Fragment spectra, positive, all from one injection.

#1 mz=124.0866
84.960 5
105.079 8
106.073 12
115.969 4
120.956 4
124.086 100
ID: Ion formula probably C6H10N3+. Eluted at 411 s.

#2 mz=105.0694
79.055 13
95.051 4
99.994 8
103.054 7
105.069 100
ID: Ion formula C8H9+; adduct and structure open. Eluted at 416 s.

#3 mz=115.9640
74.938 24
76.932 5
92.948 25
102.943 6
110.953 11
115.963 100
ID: Likely inorganic or metal-containing ion. Estimated probability 0.80. Eluted at 421 s.

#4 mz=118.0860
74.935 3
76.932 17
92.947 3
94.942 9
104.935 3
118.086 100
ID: Ion formula probably C5H12NO2+. Eluted at 436 s.

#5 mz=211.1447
86.095 14 C5H12N+
113.068 4
114.091 4 C6H12NO+ loss of C5H7NO
116.971 3
130.074 6
136.100 4
151.034 5
154.073 4
155.152 5
165.115 6
168.072 3
183.150 7 C10H19N2O+ loss of CO
194.920 3
195.172 4
211.144 100 C11H19N2O2+ precursor
ID: Likely formula C11H18N2O2 ([M+H]+, ion C11H19N2O2+). Likely class: Carboxylic acids and derivatives. Estimated probability 0.79. Eluted at 450 s.
Chance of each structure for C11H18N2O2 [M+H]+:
Cyclo(proline-leucine), CC(C)CC1NC(=O)C2CCCN2C1=O: 0.26
CCCCC1NC(=O)C2CCCN2C1=O: 0.04
something else: 0.70

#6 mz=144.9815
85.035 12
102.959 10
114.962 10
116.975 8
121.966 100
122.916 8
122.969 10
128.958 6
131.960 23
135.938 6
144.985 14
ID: Likely inorganic or metal-containing ion. Estimated probability 0.80. Eluted at 456 s.

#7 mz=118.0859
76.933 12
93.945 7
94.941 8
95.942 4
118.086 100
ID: Ion formula probably C5H12NO2+. This scan alone may not settle the call. Eluted at 468 s.

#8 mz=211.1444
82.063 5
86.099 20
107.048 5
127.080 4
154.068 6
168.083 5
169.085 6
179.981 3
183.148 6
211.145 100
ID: Likely formula C11H18N2O2 ([M+H]+, ion C11H19N2O2+). Eluted at 484 s.

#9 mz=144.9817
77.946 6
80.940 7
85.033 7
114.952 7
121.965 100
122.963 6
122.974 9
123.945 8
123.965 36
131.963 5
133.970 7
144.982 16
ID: Likely inorganic or metal-containing ion. Estimated probability 0.80. Eluted at 494 s.

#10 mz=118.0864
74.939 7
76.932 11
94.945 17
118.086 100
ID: Ion formula probably C5H12NO2+. Eluted at 502 s.

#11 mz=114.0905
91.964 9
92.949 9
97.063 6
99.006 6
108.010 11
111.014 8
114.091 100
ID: Ion formula probably C6H12NO+. This scan alone may not settle the call. Eluted at 509 s.

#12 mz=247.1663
111.092 12 C6H11N2+
120.079 18 C8H10N+
123.068 13 C5H7N4+
124.059 20
124.087 100 C6H10N3+
125.073 10
155.073 10
192.980 11
205.964 9
236.895 11
239.918 6
247.168 8 C12H19N6+ precursor
ID: Ion formula C12H19N6+; adduct and structure open. This scan alone may not settle the call. Estimated probability 0.97. Eluted at 511 s.

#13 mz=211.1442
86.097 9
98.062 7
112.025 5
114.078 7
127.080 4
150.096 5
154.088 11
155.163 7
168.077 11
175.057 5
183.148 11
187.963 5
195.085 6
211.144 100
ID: Ion formula probably C11H19N2O2+. Eluted at 517 s.

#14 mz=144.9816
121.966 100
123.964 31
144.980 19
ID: Likely inorganic or metal-containing ion. Estimated probability 0.80. Eluted at 527 s.

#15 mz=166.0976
84.043 19 C4H6NO+ loss of C4H6N2
108.045 6 C6H6NO+ loss of C2H6N2
119.838 8
120.081 41
123.079 11
124.087 100 C6H10N3+ loss of C2H2O
125.082 15
141.978 6
150.061 5
166.096 83 C8H12N3O+ precursor
ID: Likely formula C8H11N3O ([M+H]+, ion C8H12N3O+). Estimated probability 0.87. Eluted at 532 s.

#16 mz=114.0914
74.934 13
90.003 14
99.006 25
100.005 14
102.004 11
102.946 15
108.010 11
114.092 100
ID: Ion formula probably C6H12NO+. Eluted at 537 s.

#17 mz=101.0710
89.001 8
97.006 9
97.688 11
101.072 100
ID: Ion formula probably C4H9N2O+. Eluted at 551 s.

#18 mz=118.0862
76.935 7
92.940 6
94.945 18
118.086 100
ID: Ion formula probably C5H12NO2+. Eluted at 552 s.

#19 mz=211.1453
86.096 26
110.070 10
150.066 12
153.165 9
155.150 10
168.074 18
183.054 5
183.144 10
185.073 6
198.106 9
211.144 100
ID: Ion formula C11H19N2O2+; adduct and structure open. This scan alone may not settle the call. Eluted at 557 s.

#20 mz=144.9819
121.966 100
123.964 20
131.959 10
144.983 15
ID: Likely inorganic or metal-containing ion. Estimated probability 0.80. Eluted at 560 s.

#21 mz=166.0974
95.050 8 C6H7O+ loss of C2H5N3
103.050 8
106.070 7
108.060 8
110.081 7
119.066 6
120.087 15
121.083 8
124.087 88 C6H10N3+ loss of C2H2O
125.069 6 C6H9N2O+ loss of C2H3N
125.094 9
136.073 6
138.979 6
139.124 7
147.097 9
148.087 13 C8H10N3+ loss of H2O
149.083 6
166.098 100 C8H12N3O+ precursor
ID: Ion formula probably C8H12N3O+. Estimated probability 0.64. Eluted at 564 s.
Chance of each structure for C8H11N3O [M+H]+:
CC(=O)Nc1cc(C)cc(N)n1 (in silico): 0.04
CC(=O)Nc1ccc(C)c(N)n1 (in silico): 0.04
CC(=O)Nc1nc(N)ccc1C (in silico): 0.03
something else: 0.89

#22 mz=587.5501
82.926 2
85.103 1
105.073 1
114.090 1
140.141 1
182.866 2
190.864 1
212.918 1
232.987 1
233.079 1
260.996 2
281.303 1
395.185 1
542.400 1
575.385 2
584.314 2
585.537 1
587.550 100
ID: Ion formula C36H72N2NaO2+; adduct and structure open. Another ion of the same compound would help confirm this. Eluted at 571 s.

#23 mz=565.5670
281.295 21 C18H37N2+
282.219 5
282.280 100 C18H36NO+
282.330 5
283.279 21
299.307 39 C18H39N2O+
300.307 13
309.327 27 C20H41N2+
310.312 96 C20H40NO+
311.316 26
327.338 38 C20H43N2O+
328.341 7
565.565 62 C36H73N2O2+ precursor
ID: Likely N-[2-(hexadecanoylamino)ethyl]octadecanamide, CCCCCCCCCCCCCCCCCC(=O)NCCNC(=O)CCCCCCCCCCCCCCC or a close isomer (C36H72N2O2, [M+H]+). Estimated probability 0.72. Eluted at 573 s.
Chance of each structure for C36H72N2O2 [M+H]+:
N-[2-(hexadecanoylamino)ethyl]octadecanamide, CCCCCCCCCCCCCCCCCC(=O)NCCNC(=O)CCCCCCCCCCCCCCC: 0.72
something else: 0.28

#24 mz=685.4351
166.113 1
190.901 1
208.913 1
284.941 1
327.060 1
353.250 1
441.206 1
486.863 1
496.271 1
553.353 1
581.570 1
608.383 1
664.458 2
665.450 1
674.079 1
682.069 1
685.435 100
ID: Ion formula probably C42H63NaO4P+. Another ion of the same compound would help confirm this. Eluted at 591 s.

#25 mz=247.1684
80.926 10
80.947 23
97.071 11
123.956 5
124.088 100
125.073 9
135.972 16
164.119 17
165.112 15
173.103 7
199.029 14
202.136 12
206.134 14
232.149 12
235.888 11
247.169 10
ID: Ion formula C12H19N6+; adduct and structure open. This scan alone may not settle the call. Eluted at 594 s.

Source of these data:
Species named by the depositors: Escherichia coli
Acquired on: maXis 4G
Preparation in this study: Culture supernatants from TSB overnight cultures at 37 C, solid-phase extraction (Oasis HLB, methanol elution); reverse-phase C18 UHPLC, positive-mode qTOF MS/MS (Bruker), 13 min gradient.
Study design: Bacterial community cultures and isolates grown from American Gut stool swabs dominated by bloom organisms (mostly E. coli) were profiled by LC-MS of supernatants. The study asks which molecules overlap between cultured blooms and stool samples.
Extract: solid-phase extraction, methanol eluate
Medium: tryptic soy broth
Material: culture supernatant
Dataset: AMG Bloom Attack
Tags: bacteria, cultures, bloom
Repository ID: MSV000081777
